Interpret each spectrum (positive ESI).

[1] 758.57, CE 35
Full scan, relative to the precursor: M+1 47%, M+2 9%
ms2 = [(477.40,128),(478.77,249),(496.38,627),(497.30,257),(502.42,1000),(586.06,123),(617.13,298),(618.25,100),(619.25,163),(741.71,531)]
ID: Ion formula probably C42H81NO8P+. This spectrum alone may not be enough to confirm it. tR 43.5 min.

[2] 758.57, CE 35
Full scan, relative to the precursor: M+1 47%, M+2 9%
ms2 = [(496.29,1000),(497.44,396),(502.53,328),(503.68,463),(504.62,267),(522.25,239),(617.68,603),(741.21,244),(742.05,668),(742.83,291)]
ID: Ion formula probably C42H81NO8P+. This spectrum alone may not be enough to confirm it. tR 43.5 min.

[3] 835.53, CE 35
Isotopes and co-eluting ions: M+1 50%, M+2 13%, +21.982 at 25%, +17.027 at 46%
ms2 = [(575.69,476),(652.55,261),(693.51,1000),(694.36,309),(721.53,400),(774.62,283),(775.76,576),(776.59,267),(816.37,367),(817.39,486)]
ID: Ion formula probably C48H76NaO10+. This spectrum alone may not be enough to confirm it. tR 43.5 min.

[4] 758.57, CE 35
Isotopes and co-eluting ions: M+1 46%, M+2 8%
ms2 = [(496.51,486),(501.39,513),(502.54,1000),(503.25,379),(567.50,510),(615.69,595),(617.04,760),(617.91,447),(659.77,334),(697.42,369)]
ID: Ion formula probably C42H81NO8P+. This spectrum alone may not be enough to confirm it. tR 43.5 min.

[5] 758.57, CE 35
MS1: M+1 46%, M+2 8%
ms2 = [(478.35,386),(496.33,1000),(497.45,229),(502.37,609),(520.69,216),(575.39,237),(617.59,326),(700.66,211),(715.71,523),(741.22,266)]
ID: Ion formula probably C42H81NO8P+. This spectrum alone may not be enough to confirm it. tR 43.6 min.

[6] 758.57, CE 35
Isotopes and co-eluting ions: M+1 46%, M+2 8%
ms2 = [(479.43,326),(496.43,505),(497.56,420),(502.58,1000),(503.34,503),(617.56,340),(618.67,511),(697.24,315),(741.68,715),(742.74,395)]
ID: Ion formula probably C42H81NO8P+. This spectrum alone may not be enough to confirm it. tR 43.6 min.

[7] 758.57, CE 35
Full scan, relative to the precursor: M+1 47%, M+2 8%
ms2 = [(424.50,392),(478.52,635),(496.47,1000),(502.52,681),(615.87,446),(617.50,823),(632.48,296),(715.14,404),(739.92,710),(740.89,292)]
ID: Ion formula probably C42H81NO8P+. This spectrum alone may not be enough to confirm it. tR 43.6 min.

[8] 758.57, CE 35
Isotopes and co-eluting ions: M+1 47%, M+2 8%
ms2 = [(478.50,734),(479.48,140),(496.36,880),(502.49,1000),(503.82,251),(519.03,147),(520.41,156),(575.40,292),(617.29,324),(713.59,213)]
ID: Ion formula probably C42H81NO8P+. This spectrum alone may not be enough to confirm it. tR 43.6 min.

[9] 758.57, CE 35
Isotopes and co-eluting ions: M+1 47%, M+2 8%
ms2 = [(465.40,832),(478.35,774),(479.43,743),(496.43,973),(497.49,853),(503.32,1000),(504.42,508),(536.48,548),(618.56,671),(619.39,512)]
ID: Ion formula probably C42H81NO8P+. This spectrum alone may not be enough to confirm it. tR 43.6 min.

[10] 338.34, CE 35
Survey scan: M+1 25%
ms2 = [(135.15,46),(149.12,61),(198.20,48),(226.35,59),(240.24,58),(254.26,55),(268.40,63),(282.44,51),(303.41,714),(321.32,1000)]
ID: Ion formula probably C22H44NO+. This spectrum alone may not be enough to confirm it. tR 43.6 min.

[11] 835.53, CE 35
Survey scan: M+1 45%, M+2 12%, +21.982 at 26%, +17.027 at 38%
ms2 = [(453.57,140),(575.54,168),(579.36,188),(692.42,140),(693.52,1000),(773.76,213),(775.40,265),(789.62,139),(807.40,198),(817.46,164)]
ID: Ion formula probably C48H76NaO10+. This spectrum alone may not be enough to confirm it. tR 43.6 min.

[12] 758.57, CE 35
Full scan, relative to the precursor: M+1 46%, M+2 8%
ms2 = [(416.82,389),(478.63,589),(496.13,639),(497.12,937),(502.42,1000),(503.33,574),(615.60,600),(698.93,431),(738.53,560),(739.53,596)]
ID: Ion formula probably C42H81NO8P+. This spectrum alone may not be enough to confirm it. tR 43.6 min.

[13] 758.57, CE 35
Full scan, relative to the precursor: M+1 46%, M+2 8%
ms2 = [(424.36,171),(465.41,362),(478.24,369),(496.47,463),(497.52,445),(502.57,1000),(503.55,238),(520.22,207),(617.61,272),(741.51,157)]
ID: Ion formula probably C42H81NO8P+. This spectrum alone may not be enough to confirm it. tR 43.6 min.

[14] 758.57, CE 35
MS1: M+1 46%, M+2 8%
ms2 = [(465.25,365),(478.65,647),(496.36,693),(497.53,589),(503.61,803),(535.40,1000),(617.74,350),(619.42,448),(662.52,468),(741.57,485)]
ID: Ion formula probably C42H81NO8P+. This spectrum alone may not be enough to confirm it. tR 43.6 min.

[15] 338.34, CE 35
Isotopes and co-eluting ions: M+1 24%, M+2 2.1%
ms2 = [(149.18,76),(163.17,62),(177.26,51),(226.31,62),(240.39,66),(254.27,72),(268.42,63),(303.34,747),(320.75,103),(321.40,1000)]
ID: Ion formula probably C22H44NO+. This spectrum alone may not be enough to confirm it. tR 43.6 min.

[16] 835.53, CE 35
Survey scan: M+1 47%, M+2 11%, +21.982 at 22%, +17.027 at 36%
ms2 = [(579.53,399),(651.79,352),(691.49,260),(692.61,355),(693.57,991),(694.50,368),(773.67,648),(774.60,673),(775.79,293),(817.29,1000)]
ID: Ion formula probably C48H76NaO10+. This spectrum alone may not be enough to confirm it. tR 43.6 min.

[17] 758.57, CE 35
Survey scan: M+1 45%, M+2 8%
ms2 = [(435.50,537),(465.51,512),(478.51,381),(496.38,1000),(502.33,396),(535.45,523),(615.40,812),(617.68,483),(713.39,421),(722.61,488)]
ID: Ion formula probably C42H81NO8P+. This spectrum alone may not be enough to confirm it. tR 43.6 min.

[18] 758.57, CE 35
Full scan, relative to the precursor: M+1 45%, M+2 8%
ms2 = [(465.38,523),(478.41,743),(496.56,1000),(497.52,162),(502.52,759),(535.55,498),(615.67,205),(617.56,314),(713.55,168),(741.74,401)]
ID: Ion formula probably C42H81NO8P+. This spectrum alone may not be enough to confirm it. tR 43.7 min.

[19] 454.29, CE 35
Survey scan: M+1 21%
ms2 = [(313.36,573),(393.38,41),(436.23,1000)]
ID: Ion formula probably C21H45NO7P+. This spectrum alone may not be enough to confirm it. tR 43.7 min.

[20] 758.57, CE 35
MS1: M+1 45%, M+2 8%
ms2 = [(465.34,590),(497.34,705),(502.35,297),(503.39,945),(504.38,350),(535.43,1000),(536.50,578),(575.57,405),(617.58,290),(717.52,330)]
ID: Ion formula probably C42H81NO8P+. This spectrum alone may not be enough to confirm it. tR 43.7 min.

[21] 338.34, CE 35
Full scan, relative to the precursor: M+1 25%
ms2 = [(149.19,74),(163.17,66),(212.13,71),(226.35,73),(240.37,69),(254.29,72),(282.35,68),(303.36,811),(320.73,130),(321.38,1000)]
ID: Ion formula probably C22H44NO+. This spectrum alone may not be enough to confirm it. tR 43.7 min.

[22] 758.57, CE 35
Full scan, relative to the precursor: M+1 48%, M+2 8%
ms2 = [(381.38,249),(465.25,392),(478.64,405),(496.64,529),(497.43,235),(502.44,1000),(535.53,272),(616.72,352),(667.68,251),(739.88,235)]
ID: Ion formula probably C42H81NO8P+. This spectrum alone may not be enough to confirm it. tR 43.7 min.

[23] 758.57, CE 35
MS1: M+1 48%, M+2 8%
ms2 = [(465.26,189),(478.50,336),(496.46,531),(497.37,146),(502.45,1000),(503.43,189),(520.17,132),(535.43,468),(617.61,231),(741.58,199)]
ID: Ion formula probably C42H81NO8P+. This spectrum alone may not be enough to confirm it. tR 43.7 min.

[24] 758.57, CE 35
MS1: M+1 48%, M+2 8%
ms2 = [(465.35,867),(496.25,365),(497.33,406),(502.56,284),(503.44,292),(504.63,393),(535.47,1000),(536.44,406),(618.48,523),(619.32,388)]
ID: Ion formula probably C42H81NO8P+. This spectrum alone may not be enough to confirm it. tR 43.7 min.

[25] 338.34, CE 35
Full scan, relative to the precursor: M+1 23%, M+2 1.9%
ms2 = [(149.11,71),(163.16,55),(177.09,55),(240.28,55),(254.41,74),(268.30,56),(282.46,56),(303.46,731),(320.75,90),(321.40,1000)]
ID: Ion formula probably C22H44NO+. This spectrum alone may not be enough to confirm it. tR 43.7 min.

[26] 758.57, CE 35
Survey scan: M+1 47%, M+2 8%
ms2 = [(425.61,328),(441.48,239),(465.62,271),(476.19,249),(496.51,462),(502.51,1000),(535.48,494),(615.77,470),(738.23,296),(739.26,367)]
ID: Ion formula probably C42H81NO8P+. This spectrum alone may not be enough to confirm it. tR 43.7 min.

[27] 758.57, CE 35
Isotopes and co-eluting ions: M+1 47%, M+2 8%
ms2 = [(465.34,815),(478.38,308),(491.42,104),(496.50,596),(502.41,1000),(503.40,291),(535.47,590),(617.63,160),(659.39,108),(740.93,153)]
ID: Ion formula probably C42H81NO8P+. This spectrum alone may not be enough to confirm it. tR 43.7 min.

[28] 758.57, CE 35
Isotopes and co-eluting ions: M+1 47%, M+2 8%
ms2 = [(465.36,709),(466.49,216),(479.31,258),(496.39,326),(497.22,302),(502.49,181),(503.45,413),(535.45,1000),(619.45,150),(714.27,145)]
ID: Ion formula probably C42H81NO8P+. This spectrum alone may not be enough to confirm it. tR 43.7 min.

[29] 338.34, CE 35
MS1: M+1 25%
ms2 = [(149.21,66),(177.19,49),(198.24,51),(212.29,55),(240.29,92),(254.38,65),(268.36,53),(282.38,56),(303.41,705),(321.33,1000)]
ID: Ion formula probably C22H44NO+. This spectrum alone may not be enough to confirm it. tR 43.7 min.

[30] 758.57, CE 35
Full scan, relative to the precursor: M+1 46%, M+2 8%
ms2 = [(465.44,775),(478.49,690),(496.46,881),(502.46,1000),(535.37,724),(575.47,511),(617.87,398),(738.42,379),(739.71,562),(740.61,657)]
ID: Ion formula probably C42H81NO8P+. This spectrum alone may not be enough to confirm it. tR 43.7 min.

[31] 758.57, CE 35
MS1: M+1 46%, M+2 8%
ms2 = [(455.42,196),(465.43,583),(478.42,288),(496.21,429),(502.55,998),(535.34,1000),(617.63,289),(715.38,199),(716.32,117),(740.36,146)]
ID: Ion formula probably C42H81NO8P+. This spectrum alone may not be enough to confirm it. tR 43.7 min.

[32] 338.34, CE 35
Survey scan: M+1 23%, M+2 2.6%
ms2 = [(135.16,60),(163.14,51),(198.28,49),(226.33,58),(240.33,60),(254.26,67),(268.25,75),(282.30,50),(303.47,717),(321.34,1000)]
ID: Ion formula probably C22H44NO+. This spectrum alone may not be enough to confirm it. tR 43.8 min.

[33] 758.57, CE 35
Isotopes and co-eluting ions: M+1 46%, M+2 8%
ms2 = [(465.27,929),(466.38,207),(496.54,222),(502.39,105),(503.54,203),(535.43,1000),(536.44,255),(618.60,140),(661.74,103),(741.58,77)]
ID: Ion formula probably C42H81NO8P+. This spectrum alone may not be enough to confirm it. tR 43.8 min.

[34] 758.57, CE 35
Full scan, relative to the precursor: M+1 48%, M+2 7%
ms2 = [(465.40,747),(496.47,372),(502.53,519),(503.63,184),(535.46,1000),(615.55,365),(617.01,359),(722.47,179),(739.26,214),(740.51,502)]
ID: Ion formula probably C42H81NO8P+. This spectrum alone may not be enough to confirm it. tR 43.8 min.

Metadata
Listed for the study as a whole: Medicago truncatula, blank sample
Mass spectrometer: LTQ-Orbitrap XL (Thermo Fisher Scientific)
Sample: treatment: 34S-labeled; cultivar: Jemalong A17; organism: Medicago truncatula
Project: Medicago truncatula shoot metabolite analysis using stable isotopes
